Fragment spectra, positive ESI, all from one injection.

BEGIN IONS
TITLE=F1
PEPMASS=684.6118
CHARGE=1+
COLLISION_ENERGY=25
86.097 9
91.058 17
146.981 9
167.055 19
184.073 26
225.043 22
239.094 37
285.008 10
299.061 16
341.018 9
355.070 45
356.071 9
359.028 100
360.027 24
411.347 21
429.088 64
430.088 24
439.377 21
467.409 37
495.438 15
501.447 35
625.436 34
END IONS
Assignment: Reads as siloxane background ion. The spectrum may be mixed. tR 419 s.

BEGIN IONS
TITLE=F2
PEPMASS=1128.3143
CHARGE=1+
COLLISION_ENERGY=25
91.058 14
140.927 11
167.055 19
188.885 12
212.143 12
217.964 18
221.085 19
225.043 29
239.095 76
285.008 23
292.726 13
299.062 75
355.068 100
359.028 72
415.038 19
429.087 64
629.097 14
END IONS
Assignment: Reads as siloxane background ion. tR 416 s.

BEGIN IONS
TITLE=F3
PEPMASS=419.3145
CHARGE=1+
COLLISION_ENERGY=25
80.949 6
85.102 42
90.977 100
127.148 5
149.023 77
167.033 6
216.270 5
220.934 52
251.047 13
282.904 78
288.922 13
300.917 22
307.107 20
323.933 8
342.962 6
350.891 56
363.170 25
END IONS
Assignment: The ion is C26H43O4+. Much of the strong signal is not assigned to this ion. tR 418 s.

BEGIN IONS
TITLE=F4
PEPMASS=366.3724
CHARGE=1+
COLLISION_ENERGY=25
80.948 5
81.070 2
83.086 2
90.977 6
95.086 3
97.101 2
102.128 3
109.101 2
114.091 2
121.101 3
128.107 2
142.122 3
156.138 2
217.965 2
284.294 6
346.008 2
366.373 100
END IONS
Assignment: Best ion formula, uncertain: C24H48NO+. tR 424 s.
Possible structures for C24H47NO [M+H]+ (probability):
0.19 N,N-dipropyloctadec-9-enamide, CCCCCCCCC=CCCCCCCCC(=O)N(CCC)CCC
0.81 other
Annotated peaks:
81.070 C6H9+
83.086 C6H11+
95.086 C7H11+
97.101 C7H13+
102.128 C6H16N+
109.101 C8H13+
114.091 C6H12NO+
121.101 C9H13+
128.107 C7H14NO+
142.122 C8H16NO+
156.138 C9H18NO+
366.373 C24H48NO+ precursor

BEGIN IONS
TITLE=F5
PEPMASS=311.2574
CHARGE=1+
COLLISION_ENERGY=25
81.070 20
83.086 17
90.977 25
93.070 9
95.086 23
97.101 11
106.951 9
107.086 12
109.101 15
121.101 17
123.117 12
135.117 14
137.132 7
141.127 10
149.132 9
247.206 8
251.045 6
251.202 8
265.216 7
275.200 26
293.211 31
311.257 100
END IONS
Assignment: The ion is C19H35O3+. Likely class: Glycerolipids. May be an in-source fragment. The spectrum may be mixed. tR 421 s.
Annotated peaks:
81.070 C6H9+
83.086 C6H11+
93.070 C7H9+
95.086 C7H11+
97.101 C7H13+
107.086 C8H11+
109.101 C8H13+
121.101 C9H13+
123.117 C9H15+
135.117 C10H15+
137.132 C10H17+
141.127 C9H17O+
149.132 C11H17+
247.206 C17H27O+ loss of C2H8O2
251.202 C16H27O2+ loss of C3H8O
265.216 C17H29O2+ loss of C2H6O
311.257 C19H35O3+ precursor

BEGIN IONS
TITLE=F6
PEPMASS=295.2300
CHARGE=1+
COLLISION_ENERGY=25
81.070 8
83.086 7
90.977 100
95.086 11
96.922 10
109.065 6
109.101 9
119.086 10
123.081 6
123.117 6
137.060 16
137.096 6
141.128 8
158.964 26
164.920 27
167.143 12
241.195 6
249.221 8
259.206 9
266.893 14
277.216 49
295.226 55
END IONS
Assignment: By mass alone: 95.086 C7H11+, 83.086 C6H11+, 81.070 C6H9+. tR 419 s.

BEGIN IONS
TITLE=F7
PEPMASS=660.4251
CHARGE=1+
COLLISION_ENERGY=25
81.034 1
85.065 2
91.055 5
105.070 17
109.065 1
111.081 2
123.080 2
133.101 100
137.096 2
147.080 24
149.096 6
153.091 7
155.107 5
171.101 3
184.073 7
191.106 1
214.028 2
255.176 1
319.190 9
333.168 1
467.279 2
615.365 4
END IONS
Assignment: Tentative formulas, best first: C41H58NO6+ (94% of fragment height). Assuming C41H58NO6+: main product ions: 319.190 C19H27O4+, 155.107 C9H15O2+, 153.091 C9H13O2+, 149.096 C10H13O+, 147.080 C10H11O+, 133.101 C10H13+, 105.070 C8H9+, 91.055 C7H7+. tR 420 s.

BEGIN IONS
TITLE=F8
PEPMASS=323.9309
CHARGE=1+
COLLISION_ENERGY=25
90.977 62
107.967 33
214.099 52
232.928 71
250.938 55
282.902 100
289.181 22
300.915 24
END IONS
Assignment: Reads as inorganic or metal-containing ion. tR 417 s.

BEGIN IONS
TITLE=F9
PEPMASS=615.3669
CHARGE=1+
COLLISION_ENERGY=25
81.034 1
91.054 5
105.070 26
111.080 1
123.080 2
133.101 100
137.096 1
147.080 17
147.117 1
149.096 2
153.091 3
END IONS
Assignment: Tentative formulas, best first: C39H51O6+ (100% of fragment height). If right, neutral C39H50O6, [M+H]+. Assuming C39H51O6+: assigned ions: 147.080 C10H11O+, 133.101 C10H13+, 105.070 C8H9+, 91.054 C7H7+. tR 420 s.

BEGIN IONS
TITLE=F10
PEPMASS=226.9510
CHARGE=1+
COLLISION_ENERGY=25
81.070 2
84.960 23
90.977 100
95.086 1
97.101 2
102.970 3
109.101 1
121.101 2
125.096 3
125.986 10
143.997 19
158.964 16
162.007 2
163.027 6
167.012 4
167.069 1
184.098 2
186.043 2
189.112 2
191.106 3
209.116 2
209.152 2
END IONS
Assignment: Reads as inorganic or metal-containing ion. tR 424 s.

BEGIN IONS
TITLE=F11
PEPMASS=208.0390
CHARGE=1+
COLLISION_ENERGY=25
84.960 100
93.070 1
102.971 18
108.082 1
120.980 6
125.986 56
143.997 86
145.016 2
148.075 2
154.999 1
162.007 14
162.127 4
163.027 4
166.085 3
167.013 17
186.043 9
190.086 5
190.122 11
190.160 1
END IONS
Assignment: Probably not a sample metabolite as such: calcium adduct ion, CaC7H10N3O2+. The spectrum may be mixed. tR 420 s.

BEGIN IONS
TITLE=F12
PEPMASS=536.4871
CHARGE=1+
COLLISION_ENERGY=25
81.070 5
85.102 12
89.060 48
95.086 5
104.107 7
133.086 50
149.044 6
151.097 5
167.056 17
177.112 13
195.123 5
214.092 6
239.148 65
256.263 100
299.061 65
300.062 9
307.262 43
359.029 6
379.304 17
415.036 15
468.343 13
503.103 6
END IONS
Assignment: By mass alone: 151.097 C6H15O4+, 149.044 C5H9O5+, 133.086 C6H13O3+, 104.107 C5H14NO+, 95.086 C7H11+, 89.060 C4H9O2+, 85.102 C6H13+. Commonly read as 133.086 (polyethylene glycol unit), 89.060 (polyethylene glycol unit), though other structures fit. The spectrum may be mixed. tR 424 s.

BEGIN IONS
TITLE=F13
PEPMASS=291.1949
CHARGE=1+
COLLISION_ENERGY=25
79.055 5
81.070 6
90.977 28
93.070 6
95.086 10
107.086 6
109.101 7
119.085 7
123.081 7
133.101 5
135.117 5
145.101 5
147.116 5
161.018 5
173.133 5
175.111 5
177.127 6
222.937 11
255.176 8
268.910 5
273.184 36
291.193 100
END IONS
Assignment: Neutral losses: H2O to 273.184, 2 H2O to 255.176. By mass alone: 173.133 C13H17+, 135.117 C10H15+, 133.101 C10H13+, 123.081 C8H11O+, 119.085 C9H11+, 109.101 C8H13+, 107.086 C8H11+, 95.086 C7H11+, 93.070 C7H9+, 81.070 C6H9+, 79.055 C6H7+. tR 428 s.

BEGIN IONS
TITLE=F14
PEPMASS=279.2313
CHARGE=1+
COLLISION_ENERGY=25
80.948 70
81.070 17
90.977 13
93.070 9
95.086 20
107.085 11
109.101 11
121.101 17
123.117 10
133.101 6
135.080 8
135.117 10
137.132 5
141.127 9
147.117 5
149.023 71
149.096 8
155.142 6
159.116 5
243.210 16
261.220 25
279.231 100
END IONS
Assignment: The ion is C18H31O2+. tR 417 s.

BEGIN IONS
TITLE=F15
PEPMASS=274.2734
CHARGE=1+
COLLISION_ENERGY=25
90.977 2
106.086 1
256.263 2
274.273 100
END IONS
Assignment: The ion is C16H36NO2+. tR 422 s.

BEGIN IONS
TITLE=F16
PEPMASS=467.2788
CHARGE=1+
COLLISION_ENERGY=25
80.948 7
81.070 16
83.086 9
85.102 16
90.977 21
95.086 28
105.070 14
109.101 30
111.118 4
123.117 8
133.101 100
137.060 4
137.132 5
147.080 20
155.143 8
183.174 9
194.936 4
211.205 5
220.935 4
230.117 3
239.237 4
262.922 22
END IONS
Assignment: Tentative formulas, best first: C29H39O5+ (75% of fragment height). Assuming C29H39O5+: peaks explained: 211.205 C14H27O+, 183.174 C12H23O+, 155.143 C10H19O+, 147.080 C10H11O+, 137.132 C10H17+, 133.101 C10H13+, 123.117 C9H15+, 109.101 C8H13+, 105.070 C8H9+, 95.086 C7H11+, 85.102 C6H13+, 83.086 C6H11+, 81.070 C6H9+. tR 427 s.

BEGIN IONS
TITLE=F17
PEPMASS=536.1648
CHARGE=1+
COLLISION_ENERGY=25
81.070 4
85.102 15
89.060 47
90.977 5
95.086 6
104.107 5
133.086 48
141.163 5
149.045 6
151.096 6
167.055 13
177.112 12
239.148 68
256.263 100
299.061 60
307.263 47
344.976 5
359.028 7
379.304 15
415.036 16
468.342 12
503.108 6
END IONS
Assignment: Reads as siloxane background ion. A better scan would help confirm this. The spectrum may be mixed. tR 425 s.

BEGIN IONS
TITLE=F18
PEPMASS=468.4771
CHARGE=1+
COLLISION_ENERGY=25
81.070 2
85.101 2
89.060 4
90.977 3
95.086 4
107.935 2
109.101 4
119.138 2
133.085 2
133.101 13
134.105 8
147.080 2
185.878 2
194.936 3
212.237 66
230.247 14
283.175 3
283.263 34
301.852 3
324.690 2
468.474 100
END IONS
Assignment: Tentative formulas, best first: C30H62NO2+ (62% of fragment height). If right, neutral C30H61NO2, [M+H]+. Assuming C30H62NO2+: fragments: 283.263 C18H35O2+, 230.247 C14H32NO+, 212.237 C14H30N+, 133.101 C10H13+, 109.101 C8H13+, 95.086 C7H11+. The spectrum may be mixed. tR 427 s.

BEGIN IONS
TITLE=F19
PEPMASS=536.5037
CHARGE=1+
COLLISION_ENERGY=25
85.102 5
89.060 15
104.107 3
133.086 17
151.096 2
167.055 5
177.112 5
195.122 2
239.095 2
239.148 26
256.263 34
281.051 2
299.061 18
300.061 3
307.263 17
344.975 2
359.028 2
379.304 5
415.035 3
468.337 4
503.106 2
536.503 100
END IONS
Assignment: By mass alone: 133.086 C6H13O3+, 104.107 C5H14NO+, 89.060 C4H9O2+, 85.102 C6H13+. Commonly read as 133.086 (polyethylene glycol unit), 89.060 (polyethylene glycol unit), though other structures fit. The spectrum may be mixed. tR 424 s.

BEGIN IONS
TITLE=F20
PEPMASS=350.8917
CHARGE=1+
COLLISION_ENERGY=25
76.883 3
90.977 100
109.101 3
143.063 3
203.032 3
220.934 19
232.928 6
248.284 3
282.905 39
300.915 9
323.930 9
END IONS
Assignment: Reads as inorganic or metal-containing ion. tR 423 s.

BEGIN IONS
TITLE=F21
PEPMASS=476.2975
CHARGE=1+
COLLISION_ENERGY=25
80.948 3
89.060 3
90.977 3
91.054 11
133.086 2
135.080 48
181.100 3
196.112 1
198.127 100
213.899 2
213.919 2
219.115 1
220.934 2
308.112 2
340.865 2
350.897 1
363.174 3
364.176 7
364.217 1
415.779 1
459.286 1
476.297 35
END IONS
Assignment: Tentative formulas, best first: C20H47NO9P+ (57% of fragment height). By mass alone: 135.080 C9H11O+, 91.054 C7H7+. tR 423 s.

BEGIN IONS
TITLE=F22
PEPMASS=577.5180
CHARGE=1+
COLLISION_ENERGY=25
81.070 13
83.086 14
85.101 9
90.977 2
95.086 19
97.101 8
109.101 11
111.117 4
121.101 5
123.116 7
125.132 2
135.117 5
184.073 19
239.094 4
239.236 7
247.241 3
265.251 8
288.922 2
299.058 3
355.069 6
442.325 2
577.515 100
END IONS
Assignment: By mass alone: 135.117 C10H15+, 125.132 C9H17+, 121.101 C9H13+, 111.117 C8H15+, 109.101 C8H13+, 97.101 C7H13+, 95.086 C7H11+, 85.101 C6H13+, 83.086 C6H11+, 81.070 C6H9+. tR 423 s.

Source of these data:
Organism: Homo sapiens
MS platform: ABI Sciex 6600 TripleTOF
Study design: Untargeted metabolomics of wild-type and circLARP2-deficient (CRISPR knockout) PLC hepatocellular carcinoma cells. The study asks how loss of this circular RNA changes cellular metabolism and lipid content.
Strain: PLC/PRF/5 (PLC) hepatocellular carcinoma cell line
Material: Cultured cells
Genotype: wild type
Sample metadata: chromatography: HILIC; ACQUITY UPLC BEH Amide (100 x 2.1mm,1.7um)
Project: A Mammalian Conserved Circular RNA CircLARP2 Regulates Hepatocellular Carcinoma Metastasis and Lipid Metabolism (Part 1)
